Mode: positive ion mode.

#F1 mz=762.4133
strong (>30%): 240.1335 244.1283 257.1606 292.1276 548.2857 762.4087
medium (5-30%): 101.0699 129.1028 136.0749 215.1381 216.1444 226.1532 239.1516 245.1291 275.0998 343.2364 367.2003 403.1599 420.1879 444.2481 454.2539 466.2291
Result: Small ions: 129.1028 C6H13N2O+, 101.0699 C4H9N2O+. Formula: undetermined. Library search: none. It comes off at 163 s.

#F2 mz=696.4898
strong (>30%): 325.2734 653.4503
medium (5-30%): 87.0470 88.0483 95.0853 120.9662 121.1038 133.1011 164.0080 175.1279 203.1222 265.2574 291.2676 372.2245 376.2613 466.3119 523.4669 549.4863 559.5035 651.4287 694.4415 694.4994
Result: Losses from the precursor: C2H7N to 651.4287. Small ions: 133.1011 C10H13+, 95.0853 C7H11+. Formula: undetermined. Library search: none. It comes off at 587 s.

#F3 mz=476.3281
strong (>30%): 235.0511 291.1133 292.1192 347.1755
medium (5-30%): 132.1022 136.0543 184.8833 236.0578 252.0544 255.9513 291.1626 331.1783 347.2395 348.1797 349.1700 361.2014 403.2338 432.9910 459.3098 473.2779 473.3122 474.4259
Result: Tentative composition C30H42N3O2+. (p = 0.69). It comes off at 594 s.
Fragment ions: 403.2338 = C26H31N2O2+ (loss of C4H11N); 347.1755 = C22H23N2O2+ (loss of C8H19N); 331.1783 = C22H23N2O+ (loss of C8H19NO); 291.1133 = C18H15N2O2+ (loss of C12H27N); 132.1022 = C6H14NO2+

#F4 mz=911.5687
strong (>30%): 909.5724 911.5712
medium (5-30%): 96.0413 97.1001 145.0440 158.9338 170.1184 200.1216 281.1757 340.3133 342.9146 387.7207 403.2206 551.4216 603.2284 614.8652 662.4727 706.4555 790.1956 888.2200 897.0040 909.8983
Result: Small ions: 170.1184 C9H16NO2+, 97.1001 C7H13+. Formula: undetermined. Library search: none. It comes off at 621 s.

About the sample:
Study organism: Homo sapiens
Mass spectrometer: maXis
Study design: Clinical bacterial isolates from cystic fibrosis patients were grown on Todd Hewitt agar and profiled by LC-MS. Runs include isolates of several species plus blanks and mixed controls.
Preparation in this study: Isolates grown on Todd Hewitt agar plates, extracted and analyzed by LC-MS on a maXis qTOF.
Medium: Todd Hewitt agar
Material: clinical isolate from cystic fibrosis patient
Dataset: CF Strains Todd Hewitt Agar
